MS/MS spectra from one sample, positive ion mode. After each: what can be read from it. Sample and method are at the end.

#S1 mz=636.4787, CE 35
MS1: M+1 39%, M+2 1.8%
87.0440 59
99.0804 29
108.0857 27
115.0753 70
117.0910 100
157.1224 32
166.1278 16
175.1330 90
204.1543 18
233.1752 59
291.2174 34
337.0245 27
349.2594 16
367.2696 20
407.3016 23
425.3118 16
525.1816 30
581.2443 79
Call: Likely multiply charged ion. Another ion of the same compound would help confirm this. (p = 0.90). Observed at 0.9 min.

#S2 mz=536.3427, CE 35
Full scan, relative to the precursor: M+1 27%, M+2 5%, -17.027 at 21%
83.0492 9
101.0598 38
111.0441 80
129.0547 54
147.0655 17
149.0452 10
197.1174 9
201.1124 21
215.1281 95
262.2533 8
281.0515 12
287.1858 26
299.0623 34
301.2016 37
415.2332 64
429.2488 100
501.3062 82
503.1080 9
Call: Mass differences fit H2O + NH3 to 501.3062. Low-mass fragments fit 147.0655 C6H11O4+, 129.0547 C6H9O3+, 111.0441 C6H7O2+, 101.0598 C5H9O2+, 83.0492 C5H7O+. Observed at 1.0 min.

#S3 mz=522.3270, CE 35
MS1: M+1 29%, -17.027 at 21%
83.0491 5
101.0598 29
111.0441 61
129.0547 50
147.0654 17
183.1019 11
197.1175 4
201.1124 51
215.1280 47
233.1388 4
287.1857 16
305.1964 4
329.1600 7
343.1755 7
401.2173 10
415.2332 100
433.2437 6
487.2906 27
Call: Likely formula C25H44O10 ([M+NH4]+, ion C25H48NO10+). (p = 0.96). Observed at 1.0 min.
Fragment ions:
- 487.2906 C25H43O9+ (loss of H2O + NH3)
- 433.2437 C21H37O9+ (loss of C4H11NO)
- 287.1857 C15H27O5+
- 215.1280 C11H19O4+
- 201.1124 C10H17O4+
- 183.1019 C10H15O3+
- 147.0654 C6H11O4+
- 129.0547 C6H9O3+
- 111.0441 C6H7O2+
- 101.0598 C5H9O2+
- 83.0491 C5H7O+

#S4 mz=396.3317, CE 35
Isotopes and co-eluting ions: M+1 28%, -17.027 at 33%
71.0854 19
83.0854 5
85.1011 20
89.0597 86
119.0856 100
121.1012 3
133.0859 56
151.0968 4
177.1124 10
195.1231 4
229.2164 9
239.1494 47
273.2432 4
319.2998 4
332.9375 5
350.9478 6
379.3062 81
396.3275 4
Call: [M+NH4]+ of C20H42O6; a weak lead is 2-[2-[2-[2-(2-decoxyethoxy)ethoxy]ethoxy]ethoxy]ethanol, CCCCCCCCCCOCCOCCOCCOCCOCCO or something close to it. Class: Organooxygen compounds. (p = 0.52). Observed at 1.0 min.
Fragment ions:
- 396.3275 C20H46NO6+ (precursor)
- 379.3062 C20H43O6+ (loss of NH3)
- 239.1494 C10H23O6+
- 177.1124 C8H17O4+
- 151.0968 C6H15O4+
- 133.0859 C6H13O3+
- 119.0856 C9H11+
- 89.0597 C4H9O2+
- 85.1011 C6H13+
- 83.0854 C6H11+
- 71.0854 C5H11+
Possible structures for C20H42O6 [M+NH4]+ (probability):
- 2-[2-[2-[2-(2-decoxyethoxy)ethoxy]ethoxy]ethoxy]ethanol, CCCCCCCCCCOCCOCCOCCOCCOCCO (0.31)
- CCCCC(C)CCCCOCCOCCOCCOCCOCCO (0.06)
- CCCCCCC(C)CCOCCOCCOCCOCCOCCO (0.05)
- CC(C)CCCCCCCOCCOCCOCCOCCOCCO (0.04)
- CCCCCC(C)CCCOCCOCCOCCOCCOCCO (0.04)
- other (0.50)

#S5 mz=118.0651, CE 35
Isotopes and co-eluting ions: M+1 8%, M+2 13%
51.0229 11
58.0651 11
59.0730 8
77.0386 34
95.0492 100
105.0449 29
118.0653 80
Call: Ion formula probably C8H8N+. Observed at 1.0 min.

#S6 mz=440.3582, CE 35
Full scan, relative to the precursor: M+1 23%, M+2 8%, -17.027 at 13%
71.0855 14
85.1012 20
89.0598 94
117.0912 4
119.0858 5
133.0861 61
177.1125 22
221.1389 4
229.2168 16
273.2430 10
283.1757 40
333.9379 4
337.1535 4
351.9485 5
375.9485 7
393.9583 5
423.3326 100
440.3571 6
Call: [M+NH4]+ of C22H46O7; a weak lead is CCCCCCCCCCOCCOCCOCCOCCOCCOCCO or something close to it. Class: Organooxygen compounds. (p = 0.51). Observed at 1.0 min.
Fragment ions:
- 440.3571 C22H50NO7+ (precursor)
- 423.3326 C22H47O7+ (loss of NH3)
- 283.1757 C12H27O7+
- 229.2168 C14H29O2+
- 177.1125 C8H17O4+
- 133.0861 C6H13O3+
- 119.0858 C9H11+
- 89.0598 C4H9O2+
- 85.1012 C6H13+
- 71.0855 C5H11+
Possible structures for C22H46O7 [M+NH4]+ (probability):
- CCCCCCCCCCOCCOCCOCCOCCOCCOCCO (0.27)
- CC(C)CCCCCCCOCCOCCOCCOCCOCCOCCO (0.06)
- other (0.67)

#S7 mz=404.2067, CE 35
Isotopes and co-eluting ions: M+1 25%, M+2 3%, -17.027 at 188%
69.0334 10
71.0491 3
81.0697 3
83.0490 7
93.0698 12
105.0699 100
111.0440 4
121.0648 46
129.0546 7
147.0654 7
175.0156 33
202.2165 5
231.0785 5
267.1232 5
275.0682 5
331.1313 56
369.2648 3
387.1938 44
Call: [M+NH4]+ of C22H26O6; a weak lead is Cc1ccc(C2OC3COC(c4ccc(C)cc4)OC3C(C(O)CO)O2)cc1 or something close to it. (p = 0.50). Observed at 1.0 min.
Fragment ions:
- 267.1232 C14H19O5+
- 147.0654 C6H11O4+
- 129.0546 C6H9O3+
- 121.0648 C8H9O+
- 111.0440 C6H7O2+
- 105.0699 C8H9+
- 93.0698 C7H9+
- 83.0490 C5H7O+
- 69.0334 C4H5O+
Possible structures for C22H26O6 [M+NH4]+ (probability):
- Cc1ccc(C2OC3COC(c4ccc(C)cc4)OC3C(C(O)CO)O2)cc1 (0.28)
- Cc1ccc(C2OCC(C(O)C(O)C3COC(c4ccc(C)cc4)O3)O2)cc1 (0.12)
- Cc1ccccc1C1OC2COC(c3ccccc3C)OC2C(C(O)CO)O1 (0.05)
- Cc1ccccc1C1(C)OC2COC(c3ccccc3)OC2C(C(O)CO)O1 (0.05)
- Cc1ccc(C2OCC(C3OC(c4ccc(C)cc4)OC3C(O)CO)O2)cc1 (0.04)
- other (0.46)

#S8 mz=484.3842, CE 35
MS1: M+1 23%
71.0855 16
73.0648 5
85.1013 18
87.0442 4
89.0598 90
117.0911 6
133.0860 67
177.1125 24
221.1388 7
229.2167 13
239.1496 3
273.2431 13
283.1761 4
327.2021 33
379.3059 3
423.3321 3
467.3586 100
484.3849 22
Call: [M+NH4]+ of C24H50O8; a weak lead is CCCCCCCCCCOCCOCCOCCOCCOCCOCCOCCO or something close to it. Class: Organooxygen compounds. (p = 0.53). Observed at 1.0 min.
Fragment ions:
- 484.3849 C24H54NO8+ (precursor)
- 467.3586 C24H51O8+ (loss of NH3)
- 327.2021 C14H31O8+
- 283.1761 C12H27O7+
- 229.2167 C14H29O2+
- 221.1388 C10H21O5+
- 177.1125 C8H17O4+
- 133.0860 C6H13O3+
- 117.0911 C6H13O2+
- 89.0598 C4H9O2+
- 87.0442 C4H7O2+
- 85.1013 C6H13+
- 73.0648 C4H9O+
- 71.0855 C5H11+
Possible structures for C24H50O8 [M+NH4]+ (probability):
- CCCCCCCCCCOCCOCCOCCOCCOCCOCCOCCO (0.38)
- other (0.62)

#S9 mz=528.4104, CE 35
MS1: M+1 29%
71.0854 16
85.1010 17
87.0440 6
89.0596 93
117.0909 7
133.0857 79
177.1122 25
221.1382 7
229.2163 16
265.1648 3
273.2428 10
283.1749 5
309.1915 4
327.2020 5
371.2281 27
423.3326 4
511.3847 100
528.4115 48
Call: [M+NH4]+ of C26H54O9; a weak lead is CCCCCCCCCCOCCOCCOCCOCCOCCOCCOCCOCCO or something close to it. Class: Organooxygen compounds. (p = 0.52). Observed at 1.0 min.
Fragment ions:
- 528.4115 C26H58NO9+ (precursor)
- 511.3847 C26H55O9+ (loss of NH3)
- 423.3326 C22H47O7+
- 371.2281 C16H35O9+
- 327.2020 C14H31O8+
- 283.1749 C12H27O7+
- 273.2428 C16H33O3+
- 229.2163 C14H29O2+
- 221.1382 C10H21O5+
- 177.1122 C8H17O4+
- 133.0857 C6H13O3+
- 117.0909 C6H13O2+
- 89.0596 C4H9O2+
- 87.0440 C4H7O2+
- 85.1010 C6H13+
- 71.0854 C5H11+
Possible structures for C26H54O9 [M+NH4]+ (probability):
- CCCCCCCCCCOCCOCCOCCOCCOCCOCCOCCOCCO (0.36)
- CC(C)CCCCCCCOCCOCCOCCOCCOCCOCCOCCOCCO (0.04)
- other (0.60)

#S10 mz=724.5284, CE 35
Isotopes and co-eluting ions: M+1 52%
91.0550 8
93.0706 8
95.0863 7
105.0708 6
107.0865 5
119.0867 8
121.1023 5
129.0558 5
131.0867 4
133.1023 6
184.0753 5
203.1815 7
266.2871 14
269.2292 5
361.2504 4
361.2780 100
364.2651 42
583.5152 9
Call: Ion formula C41H75NO7P+; adduct and structure open. Observed at 1.0 min.

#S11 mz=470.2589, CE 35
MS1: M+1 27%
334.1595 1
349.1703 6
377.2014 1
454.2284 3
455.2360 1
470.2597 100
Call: [M]+ of C33H32N3; a weak lead is victoria blue B, CN(C)c1ccc(C(=C2C=CC(=[N+](C)C)C=C2)c2ccc(Nc3ccccc3)c3ccccc23)cc1 or something close to it. (p = 0.51). Observed at 1.1 min.
Fragment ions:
- 470.2597 C33H32N3+ (precursor)
- 454.2284 C32H28N3+ (loss of CH4)
- 377.2014 C27H25N2+ (loss of C6H7N)
- 349.1703 C25H21N2+
- 334.1595 C25H20N+
Possible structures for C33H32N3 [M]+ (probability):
- victoria blue B, CN(C)c1ccc(C(=C2C=CC(=[N+](C)C)C=C2)c2ccc(Nc3ccccc3)c3ccccc23)cc1 (0.34)
- other (0.66)

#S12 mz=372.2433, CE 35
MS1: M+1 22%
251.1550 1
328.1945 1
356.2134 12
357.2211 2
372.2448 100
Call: [M]+ of C25H30N3, probably Gentian violet cation, CN(C)c1ccc(C(=C2C=CC(=[N+](C)C)C=C2)c2ccc(N(C)C)cc2)cc1. Observed at 1.1 min.

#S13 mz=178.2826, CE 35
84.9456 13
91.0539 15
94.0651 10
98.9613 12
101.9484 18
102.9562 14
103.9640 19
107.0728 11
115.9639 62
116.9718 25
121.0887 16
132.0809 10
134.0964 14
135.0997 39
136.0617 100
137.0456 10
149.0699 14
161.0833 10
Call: No confident match or formula. Observed at 1.1 min.

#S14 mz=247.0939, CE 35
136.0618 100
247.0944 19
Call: Likely formula C10H10N6O2 ([M+H]+, ion C10H11N6O2+). A better scan would help confirm this. (p = 0.90). Observed at 1.2 min.
Fragment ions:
- 247.0944 C10H11N6O2+ (precursor)
- 136.0618 C5H6N5+
Possible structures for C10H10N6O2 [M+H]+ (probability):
- Nc1ncnc2c1ncn2C1CCC(=O)NC1=O (in silico) (0.08)
- O=C1CCC(C(=O)Nc2ncnc3nc[nH]c23)N1 (in silico) (0.03)
- other (0.89)

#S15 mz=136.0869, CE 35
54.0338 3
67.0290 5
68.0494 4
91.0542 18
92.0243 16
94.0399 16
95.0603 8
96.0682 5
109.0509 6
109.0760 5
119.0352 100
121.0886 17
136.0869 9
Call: Ion formula C7H10N3+; adduct and structure open. The spectrum may be mixed. Observed at 2.0 min.

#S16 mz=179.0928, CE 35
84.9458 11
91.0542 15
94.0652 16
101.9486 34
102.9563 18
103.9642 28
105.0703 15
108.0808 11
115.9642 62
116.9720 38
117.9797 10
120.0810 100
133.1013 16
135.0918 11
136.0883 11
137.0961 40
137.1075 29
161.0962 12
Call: Ion formula probably C8H11N4O+. A better scan would help confirm this. Observed at 2.0 min.

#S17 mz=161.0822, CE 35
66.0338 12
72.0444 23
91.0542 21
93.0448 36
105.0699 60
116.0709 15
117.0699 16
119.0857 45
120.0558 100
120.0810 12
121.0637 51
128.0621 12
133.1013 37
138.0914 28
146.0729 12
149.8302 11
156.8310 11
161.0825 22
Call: Ion formula C8H9N4+; adduct and structure open. A better scan would help confirm this. Observed at 2.0 min.

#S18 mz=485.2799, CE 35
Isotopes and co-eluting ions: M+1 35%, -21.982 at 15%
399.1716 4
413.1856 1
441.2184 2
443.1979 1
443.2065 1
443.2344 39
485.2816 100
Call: Ion formula probably C31H37N2O3+. (p = 0.79). Observed at 2.2 min.
Fragment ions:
- 485.2816 C31H37N2O3+ (precursor)
- 443.2344 C28H31N2O3+ (loss of C3H6)
- 441.2184 C28H29N2O3+ (loss of C3H8)
- 399.1716 C25H23N2O3+ (loss of C6H14)
Possible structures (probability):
- CCNc1cc2oc3cc(=[N+](CC)C(C)C)c(C)cc-3c(-c3ccccc3C(=O)OCC)c2cc1C as [M]+ (0.11)
- CCN=c1cc2oc3cc(N(CC)C(C)C)c(C)cc3c(-c3ccccc3C(=O)OCC)c-2cc1C as [M+H]+ (0.05)
- other (0.84)

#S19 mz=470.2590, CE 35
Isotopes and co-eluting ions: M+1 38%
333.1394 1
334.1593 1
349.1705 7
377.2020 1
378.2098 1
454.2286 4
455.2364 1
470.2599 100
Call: [M]+ of C33H32N3; a weak lead is victoria blue B, CN(C)c1ccc(C(=C2C=CC(=[N+](C)C)C=C2)c2ccc(Nc3ccccc3)c3ccccc23)cc1 or something close to it. (p = 0.51). Observed at 2.5 min.
Fragment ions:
- 470.2599 C33H32N3+ (precursor)
- 455.2364 C32H29N3+•
- 454.2286 C32H28N3+ (loss of CH4)
- 377.2020 C27H25N2+ (loss of C6H7N)
- 349.1705 C25H21N2+
- 334.1593 C25H20N+
- 333.1394 C24H17N2+
Possible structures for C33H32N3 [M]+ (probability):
- victoria blue B, CN(C)c1ccc(C(=C2C=CC(=[N+](C)C)C=C2)c2ccc(Nc3ccccc3)c3ccccc23)cc1 (0.44)
- other (0.56)

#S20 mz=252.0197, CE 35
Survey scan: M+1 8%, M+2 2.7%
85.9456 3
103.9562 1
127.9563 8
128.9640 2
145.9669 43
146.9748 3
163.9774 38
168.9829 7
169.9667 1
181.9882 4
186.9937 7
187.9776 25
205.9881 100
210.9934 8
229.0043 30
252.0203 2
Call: Likely inorganic or metal-containing ion. (p = 0.80). Observed at 2.5 min.

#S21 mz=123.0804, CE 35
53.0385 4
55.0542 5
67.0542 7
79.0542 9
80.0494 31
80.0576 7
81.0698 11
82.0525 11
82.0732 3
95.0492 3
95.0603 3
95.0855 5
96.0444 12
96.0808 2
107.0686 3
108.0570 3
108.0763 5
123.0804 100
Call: Ion formula C8H11O+; adduct and structure open. The spectrum may be mixed. Observed at 2.5 min.

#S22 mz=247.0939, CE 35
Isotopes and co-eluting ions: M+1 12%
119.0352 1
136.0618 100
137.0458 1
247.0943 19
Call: Likely formula C10H10N6O2 ([M+H]+, ion C10H11N6O2+). Class: Imidazopyrimidines. (p = 0.83). Observed at 2.7 min.
Fragment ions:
- 247.0943 C10H11N6O2+ (precursor)
- 136.0618 C5H6N5+
Possible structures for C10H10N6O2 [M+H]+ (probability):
- Nc1ncnc2c1ncn2C1CCC(=O)NC1=O (in silico) (0.14)
- other (0.86)

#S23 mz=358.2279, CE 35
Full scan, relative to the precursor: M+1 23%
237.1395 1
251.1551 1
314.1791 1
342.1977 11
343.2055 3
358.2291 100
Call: Ion formula C24H28N3+; adduct and structure open. Observed at 2.7 min.

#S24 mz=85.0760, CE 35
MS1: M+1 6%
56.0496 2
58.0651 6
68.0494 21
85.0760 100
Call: Likely formula C4H8N2 ([M+H]+, ion C4H9N2+). (p = 0.71). Observed at 2.7 min.
Fragment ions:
- 85.0760 C4H9N2+ (precursor)
- 68.0494 C4H6N+ (loss of NH3)
- 58.0651 C3H8N+ (loss of HCN)
- 56.0496 C3H6N+ (loss of CH3N)
Possible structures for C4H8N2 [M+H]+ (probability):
- 4-aminobutanenitrile, N#CCCCN (0.09)
- 2-methylpropane-1,3-diimine, CC(C=N)C=N (0.04)
- other (0.87)

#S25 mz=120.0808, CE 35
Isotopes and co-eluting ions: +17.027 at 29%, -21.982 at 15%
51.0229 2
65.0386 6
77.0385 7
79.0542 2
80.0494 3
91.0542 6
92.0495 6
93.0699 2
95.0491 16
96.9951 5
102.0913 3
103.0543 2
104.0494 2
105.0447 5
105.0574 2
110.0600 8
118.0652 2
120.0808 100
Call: Ion formula C8H10N+; adduct and structure open. Class: Pyridines and derivatives. (p = 1.00). Observed at 2.9 min.
Fragment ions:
- 120.0808 C8H10N+ (precursor)
- 105.0574 C7H7N+•
- 104.0494 C7H6N+ (loss of CH4)
- 103.0543 C8H7+ (loss of NH3)
- 93.0699 C7H9+ (loss of HCN)
- 92.0495 C6H6N+ (loss of C2H4)
- 91.0542 C7H7+ (loss of CH3N)
- 80.0494 C5H6N+ (loss of C3H4)
- 79.0542 C6H7+ (loss of C2H3N)
- 77.0385 C6H5+ (loss of C2H5N)
- 65.0386 C5H5+ (loss of C3H5N)
- 51.0229 C4H3+ (loss of C4H7N)

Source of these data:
Organism or sample type: Homo sapiens
Mass spectrometer: Thermo Orbitrap Fusion Lumos Tribrid
Study design: Pre-infusion CD19 CAR-T cell products from leukemia patients were profiled by untargeted metabolomics. The design compares products from patients with long-term versus short-term clinical response.
Material: pre-infusion CD19 CAR-T cells
Clinical group: leukemia
Method: HILIC positive mode
Run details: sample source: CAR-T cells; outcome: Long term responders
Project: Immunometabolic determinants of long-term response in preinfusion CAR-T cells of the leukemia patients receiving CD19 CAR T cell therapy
